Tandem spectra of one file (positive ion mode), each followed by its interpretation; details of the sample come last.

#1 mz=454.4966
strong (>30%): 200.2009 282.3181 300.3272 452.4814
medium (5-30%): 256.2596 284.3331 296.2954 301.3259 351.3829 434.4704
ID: Best ion formula, uncertain: C30H64NO+. Retention 10.6 min.
Fragment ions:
m/z 300.3272 C19H42NO+
m/z 284.3331 C19H42N+
m/z 282.3181 C19H40N+
m/z 200.2009 C12H26NO+

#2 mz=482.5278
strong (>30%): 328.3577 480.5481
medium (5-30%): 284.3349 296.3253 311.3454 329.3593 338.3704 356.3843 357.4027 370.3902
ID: Composition C32H68NO+; not identified further. This scan alone may not settle the call. Much of the strong signal is not assigned to this ion. Retention 11.9 min.

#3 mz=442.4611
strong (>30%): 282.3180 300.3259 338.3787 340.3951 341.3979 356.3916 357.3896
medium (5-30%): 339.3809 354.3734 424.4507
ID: Precursor loses H2O to 424.4507. Formula candidates: C28H60NO2+ (53% of fragment height). Top candidate: [M+H]+ of C28H59NO2. Under C28H60NO2+: assigned ions: 424.4507 C28H58NO+, 356.3916 C23H50NO+, 354.3734 C23H48NO+, 340.3951 C23H50N+, 338.3787 C23H48N+, 300.3259 C19H42NO+, 282.3180 C19H40N+. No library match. Retention 10.9 min.

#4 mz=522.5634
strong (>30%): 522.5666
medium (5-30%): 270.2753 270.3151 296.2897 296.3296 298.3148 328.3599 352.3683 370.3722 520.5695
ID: Best ion formula, uncertain: C35H72NO+. This scan alone may not settle the call. Retention 10.6 min.

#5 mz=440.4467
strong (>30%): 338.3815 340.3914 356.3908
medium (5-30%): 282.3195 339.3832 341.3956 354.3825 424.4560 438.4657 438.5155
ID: Best ion formula, uncertain: C28H58NO2+. This scan alone may not settle the call. Retention 11.1 min.

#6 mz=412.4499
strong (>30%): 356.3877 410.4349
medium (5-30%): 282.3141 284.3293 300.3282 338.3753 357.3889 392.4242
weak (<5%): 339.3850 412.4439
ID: Best ion formula, uncertain: C27H58NO+. This scan alone may not settle the call. Retention 10.7 min.

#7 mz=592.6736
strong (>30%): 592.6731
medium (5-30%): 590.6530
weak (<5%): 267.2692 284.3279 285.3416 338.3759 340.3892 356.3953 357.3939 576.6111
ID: Composition C41H86N+; not identified further. This scan alone may not settle the call. Retention 12.0 min.

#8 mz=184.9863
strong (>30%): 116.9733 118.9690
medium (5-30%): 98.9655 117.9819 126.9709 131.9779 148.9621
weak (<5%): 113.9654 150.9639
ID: Likely inorganic or metal-containing ion. Retention 12.4 min.

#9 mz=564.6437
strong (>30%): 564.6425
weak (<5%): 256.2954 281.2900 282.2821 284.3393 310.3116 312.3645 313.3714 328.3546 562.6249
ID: Best ion formula, uncertain: C39H82N+. This scan alone may not settle the call. Retention 11.9 min.

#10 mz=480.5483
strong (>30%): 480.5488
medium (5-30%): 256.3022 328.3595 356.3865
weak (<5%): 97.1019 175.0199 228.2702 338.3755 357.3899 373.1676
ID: Best ion formula, uncertain: C33H70N+. This scan alone may not settle the call. Retention 12.1 min.

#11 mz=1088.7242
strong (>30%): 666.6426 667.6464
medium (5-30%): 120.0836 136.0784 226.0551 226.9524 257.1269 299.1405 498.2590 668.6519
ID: Ion C54H107NO18P+, likely [M+H]+ of C54H106NO18P; structure open. Class: Sphingolipids. Retention 12.3 min.
Structure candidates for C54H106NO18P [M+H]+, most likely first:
MIPC t18:0/24:0, CCCCCCCCCCCCCCCCCCCCCCC(O)C(=O)NC(COP(=O)(O)OC1C(O)C(O)C(O)C(O)C1OC1OC(CO)C(O)C(O)C1O)C(O)C(O)CCCCCCCCCCCCCC (0.29)
MIPC t20:0/22:0, CCCCCCCCCCCCCCCCCCCCC(O)C(=O)NC(COP(=O)(O)OC1C(O)C(O)C(O)C(O)C1OC1OC(CO)C(O)C(O)C1O)C(O)C(O)CCCCCCCCCCCCCCCC (0.17)
none of these (0.54)
Fragment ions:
m/z 666.6426 C42H84NO4+
m/z 299.1405 C15H24O4P+

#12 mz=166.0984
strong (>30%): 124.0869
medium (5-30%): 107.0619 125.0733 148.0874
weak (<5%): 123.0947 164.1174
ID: Best ion formula, uncertain: C8H12N3O+. This scan alone may not settle the call. Retention 12.2 min.
Fragment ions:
m/z 148.0874 C8H10N3+ loss of H2O
m/z 124.0869 C6H10N3+ loss of C2H2O

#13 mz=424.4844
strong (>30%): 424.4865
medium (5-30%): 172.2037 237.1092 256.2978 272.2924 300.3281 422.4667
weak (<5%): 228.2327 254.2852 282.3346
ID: Best ion formula, uncertain: C29H62N+. This scan alone may not settle the call. Retention 11.1 min.

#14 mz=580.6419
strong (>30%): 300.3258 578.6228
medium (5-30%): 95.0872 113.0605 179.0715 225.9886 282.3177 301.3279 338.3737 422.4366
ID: Low-mass fragments fit 113.0605 C6H9O2+. Formula candidates: C39H82NO+ (34% of fragment height). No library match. Retention 11.3 min.

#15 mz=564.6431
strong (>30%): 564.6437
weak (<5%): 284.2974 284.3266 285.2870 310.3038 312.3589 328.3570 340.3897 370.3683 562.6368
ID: Best ion formula, uncertain: C39H82N+. This scan alone may not settle the call. Retention 10.9 min.

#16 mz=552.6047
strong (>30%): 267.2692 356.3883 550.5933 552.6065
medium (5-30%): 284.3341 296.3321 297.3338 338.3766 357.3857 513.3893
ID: Best ion formula, uncertain: C37H78NO+. Retention 10.6 min.

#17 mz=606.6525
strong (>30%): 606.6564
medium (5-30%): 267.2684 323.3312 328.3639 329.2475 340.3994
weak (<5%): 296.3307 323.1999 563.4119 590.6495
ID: No confident formula. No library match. Retention 10.5 min.

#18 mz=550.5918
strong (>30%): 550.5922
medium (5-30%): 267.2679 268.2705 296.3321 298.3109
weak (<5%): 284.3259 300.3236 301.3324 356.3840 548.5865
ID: Best ion formula, uncertain: C37H76NO+. Retention 12.0 min.
Fragment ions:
m/z 550.5922 C37H76NO+ precursor
m/z 298.3109 C19H40NO+
m/z 296.3321 C20H42N+
m/z 267.2679 C18H35O+

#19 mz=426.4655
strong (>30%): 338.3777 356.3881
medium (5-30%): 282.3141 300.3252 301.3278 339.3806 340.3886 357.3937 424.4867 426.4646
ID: Best ion formula, uncertain: C28H60NO+. This scan alone may not settle the call. Retention 11.7 min.
Fragment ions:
m/z 426.4646 C28H60NO+ precursor
m/z 356.3881 C23H50NO+ loss of C5H10
m/z 338.3777 C23H48N+ loss of C5H12O
m/z 300.3252 C19H42NO+

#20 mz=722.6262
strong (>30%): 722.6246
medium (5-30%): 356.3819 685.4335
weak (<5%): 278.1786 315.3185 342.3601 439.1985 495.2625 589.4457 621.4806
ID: Composition C42H85NNaO6+; not identified further. This ion alone may not settle the call. Retention 11.5 min.

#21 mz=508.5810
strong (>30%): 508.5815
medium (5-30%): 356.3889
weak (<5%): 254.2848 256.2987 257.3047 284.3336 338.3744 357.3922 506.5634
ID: Best ion formula, uncertain: C35H74N+. This scan alone may not settle the call. Retention 12.0 min.

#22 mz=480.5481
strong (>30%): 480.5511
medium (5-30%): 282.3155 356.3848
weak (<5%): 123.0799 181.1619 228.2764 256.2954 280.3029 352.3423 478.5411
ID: Best ion formula, uncertain: C33H70N+. This scan alone may not settle the call. Retention 11.1 min.

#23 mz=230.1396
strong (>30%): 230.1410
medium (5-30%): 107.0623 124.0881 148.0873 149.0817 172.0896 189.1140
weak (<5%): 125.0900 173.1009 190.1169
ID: Best ion formula, uncertain: C12H16N5+. This spectrum alone may not be enough to confirm it. Retention 12.3 min.
Fragment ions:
m/z 230.1410 C12H16N5+ precursor
m/z 189.1140 C10H13N4+ loss of C2H3N
m/z 149.0817 C7H9N4+ loss of C5H7N
m/z 148.0873 C8H10N3+ loss of C4H6N2
m/z 124.0881 C6H10N3+

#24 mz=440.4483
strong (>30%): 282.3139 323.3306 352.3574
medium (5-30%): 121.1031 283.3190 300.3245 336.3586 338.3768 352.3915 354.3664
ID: Best ion formula, uncertain: C28H58NO2+. This scan alone may not settle the call. Retention 10.5 min.

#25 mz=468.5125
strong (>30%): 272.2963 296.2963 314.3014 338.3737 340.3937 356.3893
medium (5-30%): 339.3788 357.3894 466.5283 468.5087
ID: Composition C31H66NO+; not identified further. This scan alone may not settle the call. Retention 10.9 min.

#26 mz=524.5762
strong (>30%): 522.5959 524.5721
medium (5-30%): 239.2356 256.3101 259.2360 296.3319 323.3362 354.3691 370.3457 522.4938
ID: Best ion formula, uncertain: C35H74NO+. Retention 11.2 min.

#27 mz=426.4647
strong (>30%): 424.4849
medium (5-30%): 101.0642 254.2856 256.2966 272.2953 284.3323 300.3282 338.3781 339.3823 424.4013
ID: Best ion formula, uncertain: C28H60NO+. This scan alone may not settle the call. Retention 10.8 min.

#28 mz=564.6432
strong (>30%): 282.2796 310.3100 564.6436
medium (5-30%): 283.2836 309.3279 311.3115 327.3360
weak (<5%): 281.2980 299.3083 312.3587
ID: Best ion formula, uncertain: C39H82N+. This scan alone may not settle the call. Retention 11.4 min.

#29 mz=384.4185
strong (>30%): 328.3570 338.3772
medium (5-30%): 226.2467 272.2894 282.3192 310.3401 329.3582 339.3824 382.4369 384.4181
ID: Composition C25H54NO+; not identified further. This scan alone may not settle the call. Retention 12.0 min.
Fragment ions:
m/z 384.4181 C25H54NO+ precursor
m/z 338.3772 C23H48N+ loss of C2H6O
m/z 328.3570 C21H46NO+ loss of C4H8

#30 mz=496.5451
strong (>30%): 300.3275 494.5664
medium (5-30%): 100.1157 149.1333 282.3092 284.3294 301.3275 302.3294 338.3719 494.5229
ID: Composition C33H70NO+; not identified further. This scan alone may not settle the call. Retention 11.8 min.

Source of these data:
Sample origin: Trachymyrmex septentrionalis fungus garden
Acquired on: maXis
Material: fungus garden
Extract: dichloromethane:methanol 2:1
Method: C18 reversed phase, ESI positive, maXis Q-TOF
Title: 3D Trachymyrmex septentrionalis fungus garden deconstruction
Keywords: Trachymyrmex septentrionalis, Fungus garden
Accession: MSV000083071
